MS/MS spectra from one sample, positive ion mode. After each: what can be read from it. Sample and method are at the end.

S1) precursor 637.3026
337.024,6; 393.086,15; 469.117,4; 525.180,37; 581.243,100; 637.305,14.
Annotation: Neutral losses: C4H8 to 581.243. Formula candidates: C29H49O15+ (96% of fragment height). If right, neutral C29H48O15, [M+H]+. Under C29H49O15+: peaks explained: 581.243 C25H41O15+, 525.180 C21H33O15+, 393.086 C11H21O15+, 337.024 C7H13O15+. tR 7.7 min.

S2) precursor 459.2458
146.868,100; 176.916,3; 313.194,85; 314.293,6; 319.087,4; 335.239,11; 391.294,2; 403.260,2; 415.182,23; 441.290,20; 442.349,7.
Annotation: Best ion formula, uncertain: C21H41NaO7P+. This scan alone may not settle the call. tR 7.5 min.

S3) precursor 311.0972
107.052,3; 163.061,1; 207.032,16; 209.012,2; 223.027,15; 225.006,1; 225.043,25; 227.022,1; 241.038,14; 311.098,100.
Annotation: Likely siloxane background ion. tR 8.2 min.

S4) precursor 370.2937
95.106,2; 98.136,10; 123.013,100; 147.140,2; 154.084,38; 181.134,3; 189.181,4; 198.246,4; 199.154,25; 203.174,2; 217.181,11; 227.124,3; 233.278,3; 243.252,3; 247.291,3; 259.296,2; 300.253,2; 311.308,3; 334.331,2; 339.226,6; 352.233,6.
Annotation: Best ion formula, uncertain: C21H40NO4+. This scan alone may not settle the call. Much of the strong signal is not assigned to this ion. tR 8.0 min.

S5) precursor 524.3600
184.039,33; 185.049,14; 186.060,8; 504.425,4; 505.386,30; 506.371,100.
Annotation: Best ion formula, uncertain: C26H53NO7P+. The selected precursor is its M+2 isotope peak. tR 7.7 min.

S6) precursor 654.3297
184.073,11 <C5H15NO4P+>; 233.253,5; 324.907,4; 338.939,4; 369.185,10; 393.082,7; 434.403,3; 458.343,4; 525.184,20; 581.242,100 <C29H43O8P2+ (loss of C4H11N)>; 598.265,10 <C29H46NO8P2+ (loss of C4H8)>; 637.305,41 <C33H51O8P2+ (loss of NH3)>; 654.336,11 <C33H54NO8P2+ (precursor)>.
Annotation: Best ion formula, uncertain: C33H54NO8P2+. tR 7.8 min.
Candidates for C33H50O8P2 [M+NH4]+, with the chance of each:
  CC(C)(C)c1ccc(OP2(=O)OCC3(CO2)COP(=O)(Oc2ccc(C(C)(C)C)cc2C(C)(C)C)OC3)c(C(C)(C)C)c1: 33%
  not listed: 67%

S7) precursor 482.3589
104.107,100 <C5H14NO+>; 125.000,4 <C2H6O4P+>; 184.073,21 <C5H15NO4P+>; 482.361,66 <C24H53NO6P+ (precursor)>.
Annotation: Probably LPC O-16:0, C24H52NO6P, as [M+H]+. tR 8.1 min.

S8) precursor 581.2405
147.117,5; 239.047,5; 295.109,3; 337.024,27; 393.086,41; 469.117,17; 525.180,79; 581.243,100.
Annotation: Neutral losses: C4H8 to 525.180. Low-mass fragments fit 147.117 C11H15+. tR 7.9 min.

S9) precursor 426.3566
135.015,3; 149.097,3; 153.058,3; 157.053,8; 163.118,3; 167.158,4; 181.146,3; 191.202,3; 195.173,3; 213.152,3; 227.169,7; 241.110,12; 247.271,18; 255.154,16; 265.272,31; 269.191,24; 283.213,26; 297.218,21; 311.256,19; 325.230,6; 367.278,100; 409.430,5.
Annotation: Composition C25H48NO4+; not identified further. This scan alone may not settle the call. tR 7.4 min.

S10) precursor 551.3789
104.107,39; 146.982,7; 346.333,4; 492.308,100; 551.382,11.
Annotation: Neutral losses: C3H9N to 492.308. Low-mass fragments fit 104.107 C5H14NO+. tR 7.6 min.

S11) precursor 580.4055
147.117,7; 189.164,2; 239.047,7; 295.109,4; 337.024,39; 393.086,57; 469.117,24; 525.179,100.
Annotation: Best ion formula, uncertain: C28H59N3O7P+. This scan alone may not settle the call. Much of the strong signal is not assigned to this ion. tR 7.7 min.

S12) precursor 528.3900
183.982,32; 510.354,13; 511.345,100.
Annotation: Best ion formula, uncertain: C29H54NO7+. This scan alone may not settle the call. tR 7.6 min.

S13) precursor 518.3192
104.107,40 <C5H14NO+>; 146.982,7 <C2H5NaO4P+>; 313.273,5 <C19H37O3+>; 459.247,100 <C21H41NaO7P+ (loss of C3H9N)>; 518.321,10 <C24H50NNaO7P+ (precursor)>.
Annotation: Probably LPC 16:0, C24H50NO7P, as [M+Na]+. tR 7.5 min.

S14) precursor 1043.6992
104.107,56 <C5H14NO+>; 124.999,2; 184.073,99 <C5H15NO4P+>; 258.110,3; 339.289,3; 504.344,19; 522.354,100.
Annotation: Composition C52H105N2O14P2+; not identified further. Likely class: Glycerophospholipids. tR 7.7 min.

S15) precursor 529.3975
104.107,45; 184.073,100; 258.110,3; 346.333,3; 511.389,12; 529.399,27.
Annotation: Neutral losses: H2O to 511.389. Formula candidates: C32H53N2O4+ (93% of fragment height). If right, neutral C32H52N2O4, [M+H]+. Under C32H53N2O4+: assigned ions: 511.389 C32H51N2O3+, 104.107 C5H14NO+. tR 7.9 min.

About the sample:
Species: Homo sapiens
MS platform: LTQ Velos ETD
Study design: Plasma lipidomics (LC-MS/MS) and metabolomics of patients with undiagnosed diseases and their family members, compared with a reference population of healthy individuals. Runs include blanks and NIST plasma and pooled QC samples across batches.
Material: blood plasma
Clinical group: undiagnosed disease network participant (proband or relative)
Method: LC-MS/MS lipidomics, positive mode
Study: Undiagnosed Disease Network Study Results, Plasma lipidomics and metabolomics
